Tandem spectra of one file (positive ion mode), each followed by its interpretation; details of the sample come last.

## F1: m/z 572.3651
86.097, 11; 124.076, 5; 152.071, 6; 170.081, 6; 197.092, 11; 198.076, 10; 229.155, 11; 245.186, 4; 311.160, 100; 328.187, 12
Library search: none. No formula scored well. By mass alone: 124.076 C7H10NO+, 86.097 C5H12N+. Elutes at 195 s.

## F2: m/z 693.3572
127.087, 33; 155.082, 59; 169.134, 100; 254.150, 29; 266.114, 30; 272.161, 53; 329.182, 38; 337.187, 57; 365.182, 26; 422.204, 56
Likely formula C31H48N8O10 ([M+H]+, ion C31H49N8O10+). Elutes at 197 s.
Peaks:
  127.087: C6H11N2O+
  155.082: C7H11N2O2+
  169.134: C9H17N2O+
  254.150: C12H20N3O3+
  266.114: C12H16N3O4+
  272.161: C12H22N3O4+

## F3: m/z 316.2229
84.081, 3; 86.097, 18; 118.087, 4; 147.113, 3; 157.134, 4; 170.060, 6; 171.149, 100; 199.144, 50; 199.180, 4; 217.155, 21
Tentatively CC(C)C(N)C(=O)NC(C(=O)NC(C(=O)O)C(C)C)C(C)C or a related isomer (C15H29N3O4, [M+H]+). Elutes at 198 s.
Peaks:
  86.097: C5H12N+
  118.087: C5H12NO2+
  170.060: C11H8NO+
  171.149: C9H19N2O+
  199.144: C10H19N2O2+
  217.155: C10H21N2O3+
Structure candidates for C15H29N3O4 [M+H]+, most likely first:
  CC(C)C(N)C(=O)NC(C(=O)NC(C(=O)O)C(C)C)C(C)C (0.44)
  other (0.56)

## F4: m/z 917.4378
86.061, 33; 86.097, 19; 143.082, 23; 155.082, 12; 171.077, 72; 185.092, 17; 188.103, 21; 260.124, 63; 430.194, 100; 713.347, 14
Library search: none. No formula scored well. By mass alone: 171.077 C7H11N2O3+, 143.082 C6H11N2O2+, 86.097 C5H12N+, 86.061 C4H8NO+. Possible markers: 86.097 (leucine or isoleucine immonium). Elutes at 199 s.

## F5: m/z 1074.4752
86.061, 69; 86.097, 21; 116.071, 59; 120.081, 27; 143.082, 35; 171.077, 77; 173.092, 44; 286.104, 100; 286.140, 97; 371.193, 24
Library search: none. No formula scored well. By mass alone: 173.092 C7H13N2O3+, 171.077 C7H11N2O3+, 143.082 C6H11N2O2+, 120.081 C8H10N+, 116.071 C5H10NO2+, 86.097 C5H12N+, 86.061 C4H8NO+. Possible markers: 120.081 (phenylalanine immonium), 86.097 (leucine or isoleucine immonium). Elutes at 199 s.

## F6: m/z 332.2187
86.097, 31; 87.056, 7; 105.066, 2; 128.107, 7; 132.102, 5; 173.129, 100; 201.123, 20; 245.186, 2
Tentatively Ser-Ile-Leu, CCC(C)C(NC(=O)C(N)CO)C(=O)NC(CC(C)C)C(=O)O or a related isomer (C15H29N3O5, [M+H]+). Elutes at 201 s.
Peaks:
  86.097: C5H12N+
  87.056: C3H7N2O+
  128.107: C7H14NO+
  132.102: C6H14NO2+
  173.129: C8H17N2O2+
  201.123: C9H17N2O3+
Structure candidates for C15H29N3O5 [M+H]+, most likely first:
  Ser-Ile-Ile, CCC(C)C(NC(=O)C(NC(=O)C(N)CO)C(C)CC)C(=O)O (0.16)
  Ser-Ile-Leu, CCC(C)C(NC(=O)C(N)CO)C(=O)NC(CC(C)C)C(=O)O (0.10)
  Ser-Leu-Leu, CC(C)CC(NC(=O)C(CC(C)C)NC(=O)C(N)CO)C(=O)O (0.04)
  Ser-Leu-Ile, CCC(C)C(NC(=O)C(CC(C)C)NC(=O)C(N)CO)C(=O)O (0.04)
  other (0.66)

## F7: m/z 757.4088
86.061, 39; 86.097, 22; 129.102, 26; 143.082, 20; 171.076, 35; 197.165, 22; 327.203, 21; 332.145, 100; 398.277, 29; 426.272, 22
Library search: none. Candidate ion formulas, none certain: C32H61N4O16+ 0.09. By mass alone: 171.076 C7H11N2O3+, 143.082 C6H11N2O2+, 129.102 C6H13N2O+, 86.097 C5H12N+, 86.061 C4H8NO+. Possible markers: 86.097 (leucine or isoleucine immonium). Elutes at 202 s.

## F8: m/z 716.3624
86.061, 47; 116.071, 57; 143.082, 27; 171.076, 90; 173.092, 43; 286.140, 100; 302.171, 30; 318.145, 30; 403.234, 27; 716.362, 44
Likely formula C34H49N7O10 ([M+H]+, ion C34H50N7O10+). Elutes at 203 s.
Peaks:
  86.061: C4H8NO+
  116.071: C5H10NO2+
  143.082: C6H11N2O2+
  171.076: C7H11N2O3+
  173.092: C7H13N2O3+
  286.140: C12H20N3O5+
  302.171: C13H24N3O5+
  716.362: precursor

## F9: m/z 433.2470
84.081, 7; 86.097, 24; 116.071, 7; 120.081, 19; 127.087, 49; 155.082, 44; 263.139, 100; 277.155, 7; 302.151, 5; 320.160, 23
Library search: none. Candidate ion formulas, none certain: C22H33N4O5+ 0.08. By mass alone: 127.087 C6H11N2O+, 120.081 C8H10N+, 116.071 C5H10NO2+, 86.097 C5H12N+, 84.081 C5H10N+. Possible markers: 120.081 (phenylalanine immonium), 86.097 (leucine or isoleucine immonium). Elutes at 204 s.

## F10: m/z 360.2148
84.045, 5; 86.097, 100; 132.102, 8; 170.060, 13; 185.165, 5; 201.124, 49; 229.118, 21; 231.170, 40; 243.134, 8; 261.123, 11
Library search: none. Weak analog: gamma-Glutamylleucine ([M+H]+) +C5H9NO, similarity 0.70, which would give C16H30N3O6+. Candidate ion formulas, none certain: C16H30N3O6+ 0.64. Top candidate: [M+H]+ of C16H29N3O6. Under C16H30N3O6+: fragment formulas: 261.123 C14H17N2O3+, 243.134 C11H19N2O4+, 231.170 C11H23N2O3+, 229.118 C10H17N2O4+, 201.124 C9H17N2O3+, 185.165 C10H21N2O+, 170.060 C11H8NO+, 132.102 C6H14NO2+, 86.097 C5H12N+, 84.045 C4H6NO+. Elutes at 207 s.

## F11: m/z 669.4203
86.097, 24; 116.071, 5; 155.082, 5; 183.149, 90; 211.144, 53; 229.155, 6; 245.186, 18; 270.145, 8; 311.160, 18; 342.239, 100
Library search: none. No formula scored well. By mass alone: 155.082 C7H11N2O2+, 86.097 C5H12N+. Possible markers: 86.097 (leucine or isoleucine immonium). Elutes at 207 s.

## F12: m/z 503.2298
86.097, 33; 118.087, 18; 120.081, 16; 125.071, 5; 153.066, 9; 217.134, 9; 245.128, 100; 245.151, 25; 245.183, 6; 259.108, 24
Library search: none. No formula scored well. By mass alone: 125.071 C6H9N2O+, 120.081 C8H10N+, 118.087 C5H12NO2+, 86.097 C5H12N+. Possible markers: 120.081 (phenylalanine immonium), 86.097 (leucine or isoleucine immonium). Elutes at 210 s.

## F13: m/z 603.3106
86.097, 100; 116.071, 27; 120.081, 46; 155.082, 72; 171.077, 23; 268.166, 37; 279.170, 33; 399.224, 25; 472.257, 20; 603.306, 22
Likely formula C29H42N6O8 ([M+H]+, ion C29H43N6O8+). This scan alone may not settle the call. Elutes at 210 s.
Peaks:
  86.097: C5H12N+
  116.071: C5H10NO2+
  120.081: C8H10N+
  155.082: C7H11N2O2+
  171.077: C7H11N2O3+
  268.166: C13H22N3O3+
  279.170: C15H23N2O3+
  399.224: C18H31N4O6+
  472.257: C24H34N5O5+

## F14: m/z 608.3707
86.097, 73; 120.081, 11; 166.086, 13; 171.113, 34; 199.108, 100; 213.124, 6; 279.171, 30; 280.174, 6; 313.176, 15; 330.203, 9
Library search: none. Candidate ion formulas, none certain: C35H50N3O6+ 0.08. By mass alone: 120.081 C8H10N+, 86.097 C5H12N+. Possible markers: 86.097 (leucine or isoleucine immonium). Elutes at 211 s.

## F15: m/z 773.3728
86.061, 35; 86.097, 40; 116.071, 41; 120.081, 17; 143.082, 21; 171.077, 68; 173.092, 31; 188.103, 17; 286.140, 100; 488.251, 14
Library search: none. No formula scored well. By mass alone: 173.092 C7H13N2O3+, 171.077 C7H11N2O3+, 143.082 C6H11N2O2+, 120.081 C8H10N+, 116.071 C5H10NO2+, 86.097 C5H12N+, 86.061 C4H8NO+. Possible markers: 120.081 (phenylalanine immonium), 86.097 (leucine or isoleucine immonium). Elutes at 211 s.

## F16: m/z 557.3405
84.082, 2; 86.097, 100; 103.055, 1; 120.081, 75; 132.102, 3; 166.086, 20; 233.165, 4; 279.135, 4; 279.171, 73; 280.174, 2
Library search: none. No formula scored well. By mass alone: 120.081 C8H10N+, 86.097 C5H12N+. Possible markers: 120.081 (phenylalanine immonium), 86.097 (leucine or isoleucine immonium). Elutes at 212 s.

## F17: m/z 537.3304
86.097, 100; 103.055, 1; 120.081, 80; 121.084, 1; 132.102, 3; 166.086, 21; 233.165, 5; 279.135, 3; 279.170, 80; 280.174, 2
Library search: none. No formula scored well. By mass alone: 120.081 C8H10N+, 86.097 C5H12N+. Possible markers: 120.081 (phenylalanine immonium), 86.097 (leucine or isoleucine immonium). Elutes at 212 s.

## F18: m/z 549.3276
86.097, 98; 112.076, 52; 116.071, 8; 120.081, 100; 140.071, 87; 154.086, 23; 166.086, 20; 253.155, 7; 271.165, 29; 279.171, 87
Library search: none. No formula scored well. By mass alone: 120.081 C8H10N+, 116.071 C5H10NO2+, 112.076 C6H10NO+, 86.097 C5H12N+. Possible markers: 120.081 (phenylalanine immonium), 86.097 (leucine or isoleucine immonium). Elutes at 212 s.

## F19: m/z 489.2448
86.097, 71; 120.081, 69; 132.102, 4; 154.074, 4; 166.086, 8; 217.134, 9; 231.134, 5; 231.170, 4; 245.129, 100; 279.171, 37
Possibly a dimer of the ion at 245.129. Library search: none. Candidate ion formulas, none certain: C22H37N2O10+ 0.33. By mass alone: 120.081 C8H10N+, 86.097 C5H12N+. Possible markers: 120.081 (phenylalanine immonium), 86.097 (leucine or isoleucine immonium). Elutes at 212 s.

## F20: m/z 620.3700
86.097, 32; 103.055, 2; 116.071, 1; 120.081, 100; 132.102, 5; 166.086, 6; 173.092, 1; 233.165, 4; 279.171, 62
Tentative composition C31H50N5O8+. This scan alone may not settle the call. Elutes at 213 s.
Peaks:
  86.097: C5H12N+
  120.081: C8H10N+
  132.102: C6H14NO2+
  166.086: C9H12NO2+
  233.165: C14H21N2O+
  279.171: C15H23N2O3+

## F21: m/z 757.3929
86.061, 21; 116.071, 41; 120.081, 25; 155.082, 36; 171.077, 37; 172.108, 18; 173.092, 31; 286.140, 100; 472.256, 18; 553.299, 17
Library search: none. No formula scored well. By mass alone: 173.092 C7H13N2O3+, 171.077 C7H11N2O3+, 120.081 C8H10N+, 116.071 C5H10NO2+, 86.061 C4H8NO+. Possible markers: 120.081 (phenylalanine immonium). Elutes at 213 s.

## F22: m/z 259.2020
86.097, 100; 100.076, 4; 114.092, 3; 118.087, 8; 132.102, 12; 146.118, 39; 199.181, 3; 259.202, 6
Tentatively Leu-leu-ome, COC(=O)C(CC(C)C)NC(=O)C(N)CC(C)C or a related isomer (C13H26N2O3, [M+H]+). Elutes at 213 s.
Peaks:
  86.097: C5H12N+
  100.076: C5H10NO+
  118.087: C5H12NO2+
  132.102: C6H14NO2+
  146.118: C7H16NO2+
  259.202: precursor
Structure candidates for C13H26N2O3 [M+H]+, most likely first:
  Leu-leu-ome, COC(=O)C(CC(C)C)NC(=O)C(N)CC(C)C (0.52)
  other (0.48)

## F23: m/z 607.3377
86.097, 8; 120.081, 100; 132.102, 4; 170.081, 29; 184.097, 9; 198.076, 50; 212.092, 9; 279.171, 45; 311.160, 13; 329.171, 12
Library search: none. Candidate ion formulas, none certain: C35H47N2O7+ 0.16. By mass alone: 120.081 C8H10N+, 86.097 C5H12N+. Possible markers: 120.081 (phenylalanine immonium). Elutes at 214 s.

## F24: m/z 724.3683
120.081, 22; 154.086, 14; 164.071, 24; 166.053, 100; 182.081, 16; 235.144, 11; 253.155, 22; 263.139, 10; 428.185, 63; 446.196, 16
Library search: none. No formula scored well. By mass alone: 120.081 C8H10N+. Possible markers: 120.081 (phenylalanine immonium). Elutes at 214 s.

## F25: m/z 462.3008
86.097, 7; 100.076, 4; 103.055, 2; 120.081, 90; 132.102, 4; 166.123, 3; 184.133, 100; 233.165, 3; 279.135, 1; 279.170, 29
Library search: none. No formula scored well. By mass alone: 120.081 C8H10N+, 86.097 C5H12N+. Possible markers: 120.081 (phenylalanine immonium). Elutes at 215 s.

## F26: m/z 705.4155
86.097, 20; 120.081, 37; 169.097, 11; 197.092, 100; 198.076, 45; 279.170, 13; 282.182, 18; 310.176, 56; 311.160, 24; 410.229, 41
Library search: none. No formula scored well. By mass alone: 120.081 C8H10N+, 86.097 C5H12N+. Possible markers: 120.081 (phenylalanine immonium), 86.097 (leucine or isoleucine immonium). Elutes at 215 s.

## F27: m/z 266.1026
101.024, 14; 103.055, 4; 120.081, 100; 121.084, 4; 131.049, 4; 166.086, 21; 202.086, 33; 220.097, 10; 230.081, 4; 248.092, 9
Likely N-succinyl-phenylalanine, O=C(O)CCC(=O)NC(Cc1ccccc1)C(=O)O (C13H15NO5, [M+H]+). Elutes at 216 s.
Peaks:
  101.024: C4H5O3+ from *C(=O)CCC(=O)O
  120.081: C8H10N+ phenylalanine immonium
  131.049: C9H7O+
  166.086: C9H12NO2+ from *NC(Cc1ccccc1)C(=O)O
  202.086: C12H12NO2+
  220.097: C12H14NO3+
  230.081: C13H12NO3+
  248.092: C13H14NO4+
Structure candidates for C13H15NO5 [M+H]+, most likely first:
  N-succinyl-phenylalanine, O=C(O)CCC(=O)NC(Cc1ccccc1)C(=O)O (0.74)
  other (0.26)

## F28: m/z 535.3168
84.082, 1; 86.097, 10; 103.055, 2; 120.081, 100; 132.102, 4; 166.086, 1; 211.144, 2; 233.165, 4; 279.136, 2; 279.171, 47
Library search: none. Candidate ion formulas, none certain: C32H43N2O5+ 0.46. By mass alone: 120.081 C8H10N+, 86.097 C5H12N+. Possible markers: 120.081 (phenylalanine immonium). Elutes at 217 s.

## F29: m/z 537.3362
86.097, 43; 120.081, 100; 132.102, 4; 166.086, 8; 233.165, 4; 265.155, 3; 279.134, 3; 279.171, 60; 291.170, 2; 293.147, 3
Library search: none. Candidate ion formulas, none certain: C29H49N2O5S+ 0.41. By mass alone: 120.081 C8H10N+, 86.097 C5H12N+. Possible markers: 120.081 (phenylalanine immonium), 86.097 (leucine or isoleucine immonium). Elutes at 220 s.

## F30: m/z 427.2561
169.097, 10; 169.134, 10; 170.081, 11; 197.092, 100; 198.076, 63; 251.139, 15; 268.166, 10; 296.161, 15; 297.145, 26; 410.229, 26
Likely formula C20H34N4O6 ([M+H]+, ion C20H35N4O6+). This ion alone may not settle the call. Elutes at 220 s.
Peaks:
  169.097: C8H13N2O2+
  169.134: C9H17N2O+
  170.081: C8H12NO3+
  197.092: C9H13N2O3+
  198.076: C9H12NO4+
  251.139: C13H19N2O3+
  268.166: C13H22N3O3+
  296.161: C14H22N3O4+
  297.145: C14H21N2O5+
  410.229: C20H32N3O6+

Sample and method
Species: Alteromonas
Acquired on: Q Exactive
Genotype: wild type
Extract: PPL SPE, acidified to pH 2
Medium: iron-free medium
Project: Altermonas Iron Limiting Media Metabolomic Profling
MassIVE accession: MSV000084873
